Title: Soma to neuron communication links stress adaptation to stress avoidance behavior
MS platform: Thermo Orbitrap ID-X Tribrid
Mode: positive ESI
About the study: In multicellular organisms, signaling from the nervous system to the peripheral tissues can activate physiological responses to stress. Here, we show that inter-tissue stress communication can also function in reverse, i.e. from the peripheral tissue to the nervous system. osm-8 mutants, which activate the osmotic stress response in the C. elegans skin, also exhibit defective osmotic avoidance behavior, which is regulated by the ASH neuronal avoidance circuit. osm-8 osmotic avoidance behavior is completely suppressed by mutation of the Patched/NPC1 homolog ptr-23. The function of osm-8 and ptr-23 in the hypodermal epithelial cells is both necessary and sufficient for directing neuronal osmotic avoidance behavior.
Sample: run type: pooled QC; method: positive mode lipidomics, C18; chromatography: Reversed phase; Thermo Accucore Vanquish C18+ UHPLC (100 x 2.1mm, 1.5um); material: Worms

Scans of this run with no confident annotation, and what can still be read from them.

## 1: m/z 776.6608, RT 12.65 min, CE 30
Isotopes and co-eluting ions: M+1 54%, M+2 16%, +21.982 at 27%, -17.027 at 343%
115.9464 13%
184.0727 100% <C5H15NO4P+>
185.0776 41%
186.0781 43%
187.0824 16%
265.7086 13%
269.7589 13%
279.9108 13%
Assignment: Best ion formula, uncertain: C43H91N3O6P+. Another ion of the same compound would help confirm this.

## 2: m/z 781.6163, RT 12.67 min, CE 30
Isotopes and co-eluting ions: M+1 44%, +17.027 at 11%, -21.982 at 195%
86.9577 2%
146.9821 4% <C2H5NaO4P+>
184.0731 6%
185.0744 2%
417.4204 2%
507.0271 2%
599.5071 2%
640.5388 9% <C36H76NNaO4P+>
651.5574 3%
781.6154 100% <precursor>
Assignment: A weak lead: SM 38:1;O2, C43H87N2O6P, [M+Na]+.

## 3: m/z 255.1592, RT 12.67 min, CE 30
123.0808 100% <C8H11O+>
170.3357 78%
179.1063 76% <C11H15O2+ loss of C3H8O2>
222.6405 91%
Assignment: Best ion formula, uncertain: C14H23O4+. A better scan would help confirm this. The spectrum may be mixed.
Structure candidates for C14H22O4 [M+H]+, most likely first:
CC(=O)OC(CC1CC=C(C)C1(C)C)OC(C)=O, p=0.06
Russulanorol-beta, CC1(C)CC2C3OC(O)C4(O)OC(C)(CC34)C2C1, p=0.04
CC1C(C)C2OC1C1C3OC(C(C)(O)C3O)C21C, p=0.04
other, p=0.86

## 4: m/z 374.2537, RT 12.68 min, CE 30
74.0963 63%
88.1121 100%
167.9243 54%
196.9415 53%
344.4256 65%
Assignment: Best ion formula, uncertain: C19H36NO6+. A better scan would help confirm this. Some main peaks are unassigned, so the spectrum may be mixed. The spectrum may be mixed.

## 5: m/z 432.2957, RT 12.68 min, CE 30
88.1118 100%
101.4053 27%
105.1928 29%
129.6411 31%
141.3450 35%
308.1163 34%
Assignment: Best ion formula, uncertain: C22H42NO7+. A better scan would help confirm this. Some main peaks are unassigned, so the spectrum may be mixed. The spectrum may be mixed.

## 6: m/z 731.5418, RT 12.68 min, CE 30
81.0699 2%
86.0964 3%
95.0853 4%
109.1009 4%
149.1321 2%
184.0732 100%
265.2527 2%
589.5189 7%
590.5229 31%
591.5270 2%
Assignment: Composition C40H77NO8P+; not identified further. Class: Glycerophospholipids. What was isolated is the M+1 isotope of that ion. The spectrum may be mixed.

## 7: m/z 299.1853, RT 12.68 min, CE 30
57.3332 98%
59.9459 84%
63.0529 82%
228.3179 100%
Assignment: Best ion formula, uncertain: C16H27O5+. Another ion of the same compound would help confirm this. Some main peaks are unassigned, so the spectrum may be mixed. The spectrum may be mixed.

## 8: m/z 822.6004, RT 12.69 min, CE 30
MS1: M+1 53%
86.0963 3%
184.0733 100% <C5H15NO4P+>
Assignment: Ion C47H85NO8P+, likely [M+H]+ of C47H84NO8P; structure open. Class: Glycerophospholipids.

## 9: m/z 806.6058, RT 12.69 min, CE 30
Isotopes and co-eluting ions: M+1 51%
86.0964 3%
184.0733 100% <C5H15NO4P+>
Assignment: Best ion formula, uncertain: C47H85NO7P+.

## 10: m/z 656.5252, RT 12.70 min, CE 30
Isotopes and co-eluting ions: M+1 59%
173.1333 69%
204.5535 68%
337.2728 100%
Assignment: Best ion formula, uncertain: C41H70NO5+. A better scan would help confirm this.

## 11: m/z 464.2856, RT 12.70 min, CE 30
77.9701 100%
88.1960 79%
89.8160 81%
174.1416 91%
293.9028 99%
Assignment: Best ion formula, uncertain: C22H42NO9+. Another ion of the same compound would help confirm this. Some main peaks are unassigned, so the spectrum may be mixed. The spectrum may be mixed.

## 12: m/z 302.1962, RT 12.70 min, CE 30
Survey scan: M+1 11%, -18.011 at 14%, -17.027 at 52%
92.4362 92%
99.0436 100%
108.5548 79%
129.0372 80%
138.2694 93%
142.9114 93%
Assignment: Best ion formula, uncertain: C15H28NO5+. Some main peaks are unassigned, so the spectrum may be mixed.

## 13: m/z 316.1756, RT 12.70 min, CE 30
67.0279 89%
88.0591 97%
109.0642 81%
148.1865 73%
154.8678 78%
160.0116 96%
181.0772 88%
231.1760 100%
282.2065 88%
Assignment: Best ion formula, uncertain: C15H26NO6+. A better scan would help confirm this. Some main peaks are unassigned, so the spectrum may be mixed. The spectrum may be mixed.

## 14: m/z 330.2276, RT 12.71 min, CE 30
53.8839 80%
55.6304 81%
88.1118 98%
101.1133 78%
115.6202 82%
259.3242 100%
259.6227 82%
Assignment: Best ion formula, uncertain: C17H32NO5+. A better scan would help confirm this. Some main peaks are unassigned, so the spectrum may be mixed. The spectrum may be mixed.

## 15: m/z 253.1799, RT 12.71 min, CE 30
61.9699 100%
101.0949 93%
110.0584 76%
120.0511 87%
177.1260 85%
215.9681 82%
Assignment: Composition C15H25O3+; not identified further. A better scan would help confirm this. Some main peaks are unassigned, so the spectrum may be mixed. The spectrum may be mixed.

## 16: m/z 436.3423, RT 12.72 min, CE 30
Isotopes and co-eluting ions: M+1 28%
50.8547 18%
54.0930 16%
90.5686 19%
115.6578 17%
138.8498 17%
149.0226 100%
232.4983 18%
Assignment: Composition C26H46NO4+; not identified further. A better scan would help confirm this. Some main peaks are unassigned, so the spectrum may be mixed.
